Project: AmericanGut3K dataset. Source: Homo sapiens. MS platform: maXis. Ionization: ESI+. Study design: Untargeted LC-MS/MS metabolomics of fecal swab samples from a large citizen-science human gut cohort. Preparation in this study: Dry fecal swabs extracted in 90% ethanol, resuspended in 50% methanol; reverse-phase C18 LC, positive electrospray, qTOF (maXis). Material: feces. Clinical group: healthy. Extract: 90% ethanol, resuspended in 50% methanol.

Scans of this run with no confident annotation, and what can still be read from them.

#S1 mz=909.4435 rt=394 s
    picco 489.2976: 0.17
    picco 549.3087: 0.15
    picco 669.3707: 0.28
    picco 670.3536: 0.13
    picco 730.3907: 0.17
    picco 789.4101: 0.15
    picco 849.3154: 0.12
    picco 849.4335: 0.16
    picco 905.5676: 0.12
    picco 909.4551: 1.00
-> Tentative composition C44H70NaO18+. A better scan would help confirm this.

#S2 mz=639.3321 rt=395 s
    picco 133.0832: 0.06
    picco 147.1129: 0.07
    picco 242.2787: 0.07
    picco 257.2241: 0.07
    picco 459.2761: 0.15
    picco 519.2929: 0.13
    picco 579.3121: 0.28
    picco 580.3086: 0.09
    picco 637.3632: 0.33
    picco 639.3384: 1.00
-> Tentative composition C31H52NaO12+. A better scan would help confirm this.

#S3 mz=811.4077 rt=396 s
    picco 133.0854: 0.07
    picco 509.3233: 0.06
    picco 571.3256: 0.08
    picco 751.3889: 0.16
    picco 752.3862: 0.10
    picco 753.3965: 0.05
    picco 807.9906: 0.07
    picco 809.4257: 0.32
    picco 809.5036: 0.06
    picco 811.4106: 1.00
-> Tentative composition C39H64NaO16+.

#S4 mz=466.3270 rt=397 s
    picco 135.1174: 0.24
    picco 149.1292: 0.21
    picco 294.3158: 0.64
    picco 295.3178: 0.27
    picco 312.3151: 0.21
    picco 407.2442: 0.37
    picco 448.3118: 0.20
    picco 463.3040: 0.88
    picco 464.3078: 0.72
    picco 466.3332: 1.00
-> Fragments with one fitting formula: 135.1174 C10H15+.

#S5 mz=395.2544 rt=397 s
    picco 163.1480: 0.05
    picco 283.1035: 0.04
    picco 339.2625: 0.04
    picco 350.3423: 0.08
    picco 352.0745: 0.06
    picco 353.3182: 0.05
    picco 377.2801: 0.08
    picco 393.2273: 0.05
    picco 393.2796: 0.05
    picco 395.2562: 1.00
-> Ion formula C24H36NaO3+; adduct and structure open. Another ion of the same compound would help confirm this.

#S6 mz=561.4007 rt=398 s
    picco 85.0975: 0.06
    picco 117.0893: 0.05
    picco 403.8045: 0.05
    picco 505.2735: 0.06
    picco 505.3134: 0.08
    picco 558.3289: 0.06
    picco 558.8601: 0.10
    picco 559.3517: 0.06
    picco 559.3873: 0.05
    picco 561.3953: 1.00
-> Tentative composition C28H58NaO9+. A better scan would help confirm this.

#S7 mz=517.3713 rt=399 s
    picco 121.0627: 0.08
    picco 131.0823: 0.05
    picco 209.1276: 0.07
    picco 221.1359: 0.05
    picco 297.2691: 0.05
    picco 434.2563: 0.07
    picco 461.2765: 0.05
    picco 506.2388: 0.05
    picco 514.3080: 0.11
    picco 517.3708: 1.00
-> Tentative composition C28H53O8+. A better scan would help confirm this.

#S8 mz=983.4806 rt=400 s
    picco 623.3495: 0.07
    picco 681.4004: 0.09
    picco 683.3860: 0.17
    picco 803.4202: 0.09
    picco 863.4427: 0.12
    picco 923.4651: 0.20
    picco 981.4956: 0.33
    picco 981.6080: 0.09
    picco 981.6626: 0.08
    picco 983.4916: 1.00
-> Tentative composition C47H76NaO20+. Confidence 0.60.
Assigned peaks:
623.3495 C26H55O16+
683.3860 C32H59O15+
983.4916 C47H76NaO20+ precursor

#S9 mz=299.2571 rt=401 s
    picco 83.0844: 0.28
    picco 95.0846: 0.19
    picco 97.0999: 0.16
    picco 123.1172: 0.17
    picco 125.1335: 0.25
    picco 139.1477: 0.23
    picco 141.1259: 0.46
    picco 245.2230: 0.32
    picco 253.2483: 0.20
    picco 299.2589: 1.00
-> Ion formula C18H35O3+; adduct and structure open. A better scan would help confirm this.

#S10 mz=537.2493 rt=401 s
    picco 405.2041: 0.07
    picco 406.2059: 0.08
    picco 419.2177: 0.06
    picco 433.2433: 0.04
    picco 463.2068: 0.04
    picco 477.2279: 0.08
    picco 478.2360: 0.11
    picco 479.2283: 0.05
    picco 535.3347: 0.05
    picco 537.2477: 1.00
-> Ion formula C32H33N4O4+; adduct and structure open. A better scan would help confirm this.

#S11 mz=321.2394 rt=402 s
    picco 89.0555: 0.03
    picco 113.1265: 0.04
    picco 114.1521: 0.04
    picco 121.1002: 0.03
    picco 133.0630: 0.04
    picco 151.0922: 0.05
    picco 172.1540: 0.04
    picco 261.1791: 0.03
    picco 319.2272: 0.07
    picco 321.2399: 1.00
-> Tentative composition C18H34NaO3+. A better scan would help confirm this.

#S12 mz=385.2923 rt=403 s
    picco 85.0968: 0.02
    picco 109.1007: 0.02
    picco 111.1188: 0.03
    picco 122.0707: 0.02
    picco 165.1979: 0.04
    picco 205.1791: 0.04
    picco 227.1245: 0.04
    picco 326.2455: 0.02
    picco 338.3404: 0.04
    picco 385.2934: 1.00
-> Tentative composition C22H41O5+. A better scan would help confirm this.

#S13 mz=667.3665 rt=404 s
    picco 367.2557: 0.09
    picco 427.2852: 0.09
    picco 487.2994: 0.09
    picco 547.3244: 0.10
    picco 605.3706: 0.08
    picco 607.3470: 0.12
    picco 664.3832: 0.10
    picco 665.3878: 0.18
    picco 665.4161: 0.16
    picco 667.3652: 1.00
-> Precursor loses C2H4O2 to 607.3470, C6H12O6 to 487.2994.

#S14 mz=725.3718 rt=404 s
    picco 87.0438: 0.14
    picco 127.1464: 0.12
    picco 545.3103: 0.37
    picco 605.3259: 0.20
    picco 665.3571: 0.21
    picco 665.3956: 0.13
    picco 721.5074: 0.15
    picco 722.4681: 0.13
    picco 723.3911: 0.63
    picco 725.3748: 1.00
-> Tentative composition C35H58NaO14+. A better scan would help confirm this.

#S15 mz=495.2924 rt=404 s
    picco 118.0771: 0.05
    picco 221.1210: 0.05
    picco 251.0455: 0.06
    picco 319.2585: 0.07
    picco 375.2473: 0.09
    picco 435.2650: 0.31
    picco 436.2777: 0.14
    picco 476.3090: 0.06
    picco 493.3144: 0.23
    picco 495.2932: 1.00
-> Tentative composition C25H44NaO8+. A better scan would help confirm this.

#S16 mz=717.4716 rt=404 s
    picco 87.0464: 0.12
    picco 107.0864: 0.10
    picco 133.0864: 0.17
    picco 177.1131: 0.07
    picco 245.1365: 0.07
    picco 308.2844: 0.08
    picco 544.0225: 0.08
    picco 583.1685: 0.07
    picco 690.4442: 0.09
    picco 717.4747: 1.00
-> Tentative composition C36H70NaO12+. Another ion of the same compound would help confirm this.

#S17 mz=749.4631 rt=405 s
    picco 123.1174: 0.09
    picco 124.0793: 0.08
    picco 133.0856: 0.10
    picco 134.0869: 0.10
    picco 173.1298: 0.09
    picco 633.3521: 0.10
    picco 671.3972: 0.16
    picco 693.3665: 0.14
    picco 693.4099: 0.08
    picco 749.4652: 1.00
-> Tentative composition C36H70NaO14+. Another ion of the same compound would help confirm this.

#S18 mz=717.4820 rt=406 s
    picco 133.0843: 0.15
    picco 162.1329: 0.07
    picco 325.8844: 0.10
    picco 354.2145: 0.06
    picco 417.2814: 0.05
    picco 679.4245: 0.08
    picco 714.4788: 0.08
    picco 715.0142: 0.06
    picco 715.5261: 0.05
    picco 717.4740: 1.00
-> Tentative composition C38H69O12+. A better scan would help confirm this.

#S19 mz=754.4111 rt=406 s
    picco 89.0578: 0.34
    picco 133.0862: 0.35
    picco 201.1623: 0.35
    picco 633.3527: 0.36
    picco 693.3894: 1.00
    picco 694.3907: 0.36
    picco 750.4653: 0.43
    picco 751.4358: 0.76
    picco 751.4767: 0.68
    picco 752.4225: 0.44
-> Fragments with one fitting formula: 133.0862 C6H13O3+. Commonly read as 133.0862 (polyethylene glycol unit), though other structures fit.

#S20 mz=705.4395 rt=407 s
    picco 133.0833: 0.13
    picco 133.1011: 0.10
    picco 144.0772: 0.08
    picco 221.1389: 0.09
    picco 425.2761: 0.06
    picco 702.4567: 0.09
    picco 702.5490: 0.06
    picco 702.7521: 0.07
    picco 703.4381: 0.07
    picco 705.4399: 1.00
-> Ion formula C34H66NaO13+; adduct and structure open. A better scan would help confirm this.

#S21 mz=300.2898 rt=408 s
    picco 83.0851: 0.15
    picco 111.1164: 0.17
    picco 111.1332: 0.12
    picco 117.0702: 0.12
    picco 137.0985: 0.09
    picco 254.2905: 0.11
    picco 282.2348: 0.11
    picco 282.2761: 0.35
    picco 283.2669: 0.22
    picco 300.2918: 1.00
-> Fragments with one fitting formula: 111.1164 C8H15+, 83.0851 C6H11+.

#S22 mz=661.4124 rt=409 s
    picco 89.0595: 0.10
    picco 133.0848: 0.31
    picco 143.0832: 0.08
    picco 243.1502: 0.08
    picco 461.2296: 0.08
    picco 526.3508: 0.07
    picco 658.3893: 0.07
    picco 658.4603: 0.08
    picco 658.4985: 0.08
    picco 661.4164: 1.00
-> Ion formula C32H62NaO12+; adduct and structure open. A better scan would help confirm this.

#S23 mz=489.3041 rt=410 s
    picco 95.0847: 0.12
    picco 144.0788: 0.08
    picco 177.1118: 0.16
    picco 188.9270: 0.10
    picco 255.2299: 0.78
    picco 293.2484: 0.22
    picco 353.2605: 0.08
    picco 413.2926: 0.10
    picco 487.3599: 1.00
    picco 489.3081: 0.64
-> Fragments with one fitting formula: 95.0847 C7H11+.

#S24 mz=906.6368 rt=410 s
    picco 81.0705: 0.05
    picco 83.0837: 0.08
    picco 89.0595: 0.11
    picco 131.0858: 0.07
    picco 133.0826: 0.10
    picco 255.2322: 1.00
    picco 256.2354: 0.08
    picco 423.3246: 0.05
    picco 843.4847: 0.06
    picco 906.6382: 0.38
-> Likely CCCCCCCCCCCCCC(=O)OCCOCCOCCOCCOCCOCCOCCOCCOCCOCCOCCOCCOCCOCCOCCO or a close isomer (C44H88O17, [M+NH4]+). Likely class: Fatty Acyls. A better scan would help confirm this. Confidence 0.73.
Ranked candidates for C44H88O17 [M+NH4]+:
CCCCCCCCCCCCCC(=O)OCCOCCOCCOCCOCCOCCOCCOCCOCCOCCOCCOCCOCCOCCOCCO: 0.73
something else: 0.27
Assigned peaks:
81.0705 C6H9+
89.0595 C4H9O2+
131.0858 C10H11+
255.2322 C16H31O2+
423.3246 C29H43O2+
906.6382 C44H92NO17+ precursor

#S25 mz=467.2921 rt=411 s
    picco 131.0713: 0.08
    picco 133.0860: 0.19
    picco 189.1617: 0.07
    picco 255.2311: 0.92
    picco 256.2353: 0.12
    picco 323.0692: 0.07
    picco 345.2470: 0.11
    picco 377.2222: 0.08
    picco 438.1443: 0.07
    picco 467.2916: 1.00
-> [M+Na]+ of C31H40O2; best candidate, uncertain: Menaquinone-4, CC(C)=CCCC(C)=CCCC(C)=CCCC(C)=CCC1=C(C)C(=O)c2ccccc2C1=O. A better scan would help confirm this. Confidence 0.52.
Ranked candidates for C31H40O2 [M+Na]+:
Menaquinone-4, CC(C)=CCCC(C)=CCCC(C)=CCCC(C)=CCC1=C(C)C(=O)c2ccccc2C1=O: 0.52
something else: 0.48
Assigned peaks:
255.2311 C16H31O2+
467.2916 C31H40NaO2+ precursor

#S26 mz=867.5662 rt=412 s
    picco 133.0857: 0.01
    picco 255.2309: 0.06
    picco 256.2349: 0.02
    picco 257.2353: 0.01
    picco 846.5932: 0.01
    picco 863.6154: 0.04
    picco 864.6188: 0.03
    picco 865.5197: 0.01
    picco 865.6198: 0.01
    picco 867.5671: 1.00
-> Tentative composition C42H84NaO16+. Another ion of the same compound would help confirm this.

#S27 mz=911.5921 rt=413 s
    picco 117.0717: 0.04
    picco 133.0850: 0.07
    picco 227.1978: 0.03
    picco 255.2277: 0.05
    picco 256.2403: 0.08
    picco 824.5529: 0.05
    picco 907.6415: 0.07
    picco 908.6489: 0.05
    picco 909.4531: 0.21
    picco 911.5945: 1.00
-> Ion formula C44H88NaO17+; adduct and structure open. Another ion of the same compound would help confirm this.

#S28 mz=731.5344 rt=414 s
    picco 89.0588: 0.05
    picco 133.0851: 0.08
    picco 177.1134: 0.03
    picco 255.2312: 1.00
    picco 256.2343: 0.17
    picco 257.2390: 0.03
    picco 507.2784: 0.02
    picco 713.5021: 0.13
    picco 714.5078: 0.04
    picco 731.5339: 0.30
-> Candidate ion formulas, none certain: C39H76N2O8P+ (score 0.34, explains 76%). Fragments with one fitting formula: 89.0588 C4H9O2+.

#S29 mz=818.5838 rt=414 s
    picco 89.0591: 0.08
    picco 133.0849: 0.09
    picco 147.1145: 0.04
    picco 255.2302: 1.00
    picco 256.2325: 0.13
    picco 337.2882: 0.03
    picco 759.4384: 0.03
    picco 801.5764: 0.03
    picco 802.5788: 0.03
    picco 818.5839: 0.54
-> Likely CCCCCCCCCCCCCC(=O)OCCOCCOCCOCCOCCOCCOCCOCCOCCOCCOCCOCCOCCO or a close isomer (C40H80O15, [M+NH4]+). Likely class: Fatty Acyls. Confidence 0.75.
Ranked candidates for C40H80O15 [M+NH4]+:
CCCCCCCCCCCCCC(=O)OCCOCCOCCOCCOCCOCCOCCOCCOCCOCCOCCOCCOCCO: 0.75
something else: 0.25
Assigned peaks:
89.0591 C4H9O2+
133.0849 C6H13O3+
255.2302 C16H31O2+
818.5839 C40H84NO15+ precursor

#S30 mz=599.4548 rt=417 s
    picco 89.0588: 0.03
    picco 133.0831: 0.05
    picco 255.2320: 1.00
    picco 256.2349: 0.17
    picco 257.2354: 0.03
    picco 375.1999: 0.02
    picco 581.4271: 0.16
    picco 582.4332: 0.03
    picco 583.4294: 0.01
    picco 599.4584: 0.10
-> Tentative composition C40H59N2O2+. This spectrum alone may not be enough to confirm it. Confidence 0.60.
Ranked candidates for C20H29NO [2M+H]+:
2-Undecyl-4(1H)-quinolinone, CCCCCCCCCCCc1cc(=O)c2ccccc2[nH]1: 0.30
something else: 0.70
Assigned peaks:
255.2320 C16H31O2+
599.4584 C40H59N2O2+ precursor
